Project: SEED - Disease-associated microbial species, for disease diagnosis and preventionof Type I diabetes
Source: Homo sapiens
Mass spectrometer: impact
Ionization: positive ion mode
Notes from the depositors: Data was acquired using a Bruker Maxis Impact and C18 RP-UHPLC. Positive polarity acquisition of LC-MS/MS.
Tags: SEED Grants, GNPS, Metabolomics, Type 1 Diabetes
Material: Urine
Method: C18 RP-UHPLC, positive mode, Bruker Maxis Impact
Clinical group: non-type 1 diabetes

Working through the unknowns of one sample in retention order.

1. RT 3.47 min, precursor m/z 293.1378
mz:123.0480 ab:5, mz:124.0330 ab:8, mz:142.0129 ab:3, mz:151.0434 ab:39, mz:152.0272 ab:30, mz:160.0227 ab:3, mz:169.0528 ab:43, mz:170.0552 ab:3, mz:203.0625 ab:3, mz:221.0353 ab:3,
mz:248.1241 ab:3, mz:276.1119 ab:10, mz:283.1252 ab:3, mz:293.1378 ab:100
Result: Losses from the precursor: NH3 to 276.1119. Formula: undetermined. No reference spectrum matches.

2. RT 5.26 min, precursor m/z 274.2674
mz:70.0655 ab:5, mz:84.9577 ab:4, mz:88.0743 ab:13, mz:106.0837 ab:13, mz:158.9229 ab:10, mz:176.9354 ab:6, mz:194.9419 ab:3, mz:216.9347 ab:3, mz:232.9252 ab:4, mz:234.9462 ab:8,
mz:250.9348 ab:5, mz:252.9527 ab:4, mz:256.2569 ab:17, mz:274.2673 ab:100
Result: Losses from the precursor: H2O to 256.2569. Low-mass fragments fit 70.0655 C4H8N+. Often a marker: 70.0655 (proline immonium); isomers are possible. Formula: undetermined. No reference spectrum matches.

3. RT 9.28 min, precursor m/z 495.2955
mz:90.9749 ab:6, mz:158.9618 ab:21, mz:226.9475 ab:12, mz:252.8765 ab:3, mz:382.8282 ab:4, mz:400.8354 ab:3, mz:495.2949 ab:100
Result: Ion C29H45NaO3P+, likely [M+Na]+ of C29H45O3P; structure open. This ion alone may not settle the call.

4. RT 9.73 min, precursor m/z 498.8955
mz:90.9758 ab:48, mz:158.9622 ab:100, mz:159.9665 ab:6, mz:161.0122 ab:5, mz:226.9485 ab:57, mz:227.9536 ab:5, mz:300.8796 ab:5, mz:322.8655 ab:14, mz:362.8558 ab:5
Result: Reads as inorganic or metal-containing ion.

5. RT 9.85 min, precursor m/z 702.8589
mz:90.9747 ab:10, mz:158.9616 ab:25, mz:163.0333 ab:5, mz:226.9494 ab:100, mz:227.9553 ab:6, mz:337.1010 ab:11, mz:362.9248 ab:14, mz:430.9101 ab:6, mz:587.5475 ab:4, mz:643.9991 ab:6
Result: Reads as salt cluster ion (C7H14O21P2Na9+).

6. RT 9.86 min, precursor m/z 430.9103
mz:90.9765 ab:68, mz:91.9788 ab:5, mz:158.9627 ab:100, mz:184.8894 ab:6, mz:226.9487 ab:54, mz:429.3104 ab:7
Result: Reads as inorganic or metal-containing ion.

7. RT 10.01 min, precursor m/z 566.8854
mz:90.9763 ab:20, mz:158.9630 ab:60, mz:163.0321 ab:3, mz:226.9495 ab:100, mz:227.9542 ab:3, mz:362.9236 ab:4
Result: Reads as inorganic or metal-containing ion.

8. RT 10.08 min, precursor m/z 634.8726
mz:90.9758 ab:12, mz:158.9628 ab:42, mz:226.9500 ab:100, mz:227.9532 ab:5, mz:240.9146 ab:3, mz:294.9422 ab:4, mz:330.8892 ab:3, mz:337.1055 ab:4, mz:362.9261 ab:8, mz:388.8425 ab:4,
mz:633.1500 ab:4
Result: Reads as inorganic or metal-containing ion.

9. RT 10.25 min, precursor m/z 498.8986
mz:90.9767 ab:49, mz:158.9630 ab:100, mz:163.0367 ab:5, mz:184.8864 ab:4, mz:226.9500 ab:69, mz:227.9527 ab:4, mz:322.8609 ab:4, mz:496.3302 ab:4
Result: Reads as inorganic or metal-containing ion.

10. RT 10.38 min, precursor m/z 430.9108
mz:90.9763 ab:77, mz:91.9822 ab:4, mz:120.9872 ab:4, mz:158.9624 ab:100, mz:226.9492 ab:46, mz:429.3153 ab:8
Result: Reads as inorganic or metal-containing ion.

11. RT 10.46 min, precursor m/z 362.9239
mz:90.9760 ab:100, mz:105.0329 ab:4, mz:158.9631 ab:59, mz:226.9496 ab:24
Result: Reads as inorganic or metal-containing ion.

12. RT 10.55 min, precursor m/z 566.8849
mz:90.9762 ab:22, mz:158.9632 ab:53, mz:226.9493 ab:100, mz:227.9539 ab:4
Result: Reads as inorganic or metal-containing ion.

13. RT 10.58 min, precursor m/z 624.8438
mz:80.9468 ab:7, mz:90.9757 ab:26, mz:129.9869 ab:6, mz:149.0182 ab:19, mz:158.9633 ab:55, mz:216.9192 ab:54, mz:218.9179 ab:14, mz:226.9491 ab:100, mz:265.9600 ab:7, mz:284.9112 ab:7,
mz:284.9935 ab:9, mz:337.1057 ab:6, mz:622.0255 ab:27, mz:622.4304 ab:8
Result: Reads as inorganic or metal-containing ion.

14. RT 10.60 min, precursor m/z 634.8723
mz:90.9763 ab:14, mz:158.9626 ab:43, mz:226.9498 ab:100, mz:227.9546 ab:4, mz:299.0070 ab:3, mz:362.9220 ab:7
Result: Reads as inorganic or metal-containing ion.

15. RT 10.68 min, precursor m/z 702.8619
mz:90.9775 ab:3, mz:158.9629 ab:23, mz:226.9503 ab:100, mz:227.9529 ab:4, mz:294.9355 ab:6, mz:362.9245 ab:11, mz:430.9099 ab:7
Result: Reads as salt cluster ion (C7H14O21P2Na9+).

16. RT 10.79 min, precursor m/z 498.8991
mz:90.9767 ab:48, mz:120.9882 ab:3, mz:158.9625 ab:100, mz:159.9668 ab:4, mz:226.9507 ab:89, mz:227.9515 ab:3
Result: Reads as inorganic or metal-containing ion.

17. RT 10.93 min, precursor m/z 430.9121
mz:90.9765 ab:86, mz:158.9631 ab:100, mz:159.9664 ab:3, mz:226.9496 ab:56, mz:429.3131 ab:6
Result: Reads as inorganic or metal-containing ion.

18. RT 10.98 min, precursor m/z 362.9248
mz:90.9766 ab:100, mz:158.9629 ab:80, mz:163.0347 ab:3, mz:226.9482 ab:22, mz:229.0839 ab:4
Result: Reads as inorganic or metal-containing ion.

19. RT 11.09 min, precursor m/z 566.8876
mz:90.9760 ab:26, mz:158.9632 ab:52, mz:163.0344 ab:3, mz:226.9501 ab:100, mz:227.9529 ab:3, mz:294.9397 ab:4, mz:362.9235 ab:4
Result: Reads as inorganic or metal-containing ion.

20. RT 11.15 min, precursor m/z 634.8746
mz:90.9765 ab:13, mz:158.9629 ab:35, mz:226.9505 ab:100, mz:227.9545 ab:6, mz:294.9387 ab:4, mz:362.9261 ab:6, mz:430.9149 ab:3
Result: Reads as inorganic or metal-containing ion.

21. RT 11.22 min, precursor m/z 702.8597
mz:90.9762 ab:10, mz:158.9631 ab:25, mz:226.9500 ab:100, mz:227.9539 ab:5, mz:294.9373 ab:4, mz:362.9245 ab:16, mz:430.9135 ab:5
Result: Reads as salt cluster ion (C7H14O21P2Na9+).

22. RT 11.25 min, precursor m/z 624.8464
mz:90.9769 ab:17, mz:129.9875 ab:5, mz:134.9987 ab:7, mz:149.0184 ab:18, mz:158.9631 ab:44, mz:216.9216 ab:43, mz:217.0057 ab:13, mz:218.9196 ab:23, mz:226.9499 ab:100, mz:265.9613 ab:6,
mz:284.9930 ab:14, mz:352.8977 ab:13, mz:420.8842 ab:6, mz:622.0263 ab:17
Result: Reads as inorganic or metal-containing ion.

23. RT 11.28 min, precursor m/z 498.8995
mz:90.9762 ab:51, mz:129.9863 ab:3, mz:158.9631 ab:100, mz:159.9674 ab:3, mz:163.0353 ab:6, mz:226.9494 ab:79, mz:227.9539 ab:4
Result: Reads as salt cluster ion (C7H3O10F6Na6+).

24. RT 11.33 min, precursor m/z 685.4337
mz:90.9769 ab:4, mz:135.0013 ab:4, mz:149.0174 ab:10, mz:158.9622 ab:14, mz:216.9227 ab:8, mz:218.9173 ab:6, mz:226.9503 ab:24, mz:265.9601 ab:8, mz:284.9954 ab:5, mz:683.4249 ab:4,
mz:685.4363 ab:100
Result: Tentative composition C42H63NaO4P+. This ion alone may not settle the call.

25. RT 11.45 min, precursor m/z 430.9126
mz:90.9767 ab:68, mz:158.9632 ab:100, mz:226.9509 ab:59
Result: Reads as inorganic or metal-containing ion.

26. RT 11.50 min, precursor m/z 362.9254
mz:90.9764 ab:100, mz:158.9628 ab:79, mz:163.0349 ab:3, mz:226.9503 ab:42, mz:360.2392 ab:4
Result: Reads as inorganic or metal-containing ion.

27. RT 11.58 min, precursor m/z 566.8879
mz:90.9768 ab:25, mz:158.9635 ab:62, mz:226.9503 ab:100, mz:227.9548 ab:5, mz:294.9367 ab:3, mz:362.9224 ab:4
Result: Reads as inorganic or metal-containing ion.

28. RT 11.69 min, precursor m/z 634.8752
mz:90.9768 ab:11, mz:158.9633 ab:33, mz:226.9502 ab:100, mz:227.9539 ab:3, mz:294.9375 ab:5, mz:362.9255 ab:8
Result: Reads as inorganic or metal-containing ion.

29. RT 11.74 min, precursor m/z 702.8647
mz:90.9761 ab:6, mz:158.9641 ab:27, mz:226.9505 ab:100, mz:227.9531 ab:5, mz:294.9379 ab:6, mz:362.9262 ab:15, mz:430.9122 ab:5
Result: Reads as salt cluster ion (C7H14O21P2Na9+). A better scan would help confirm this.
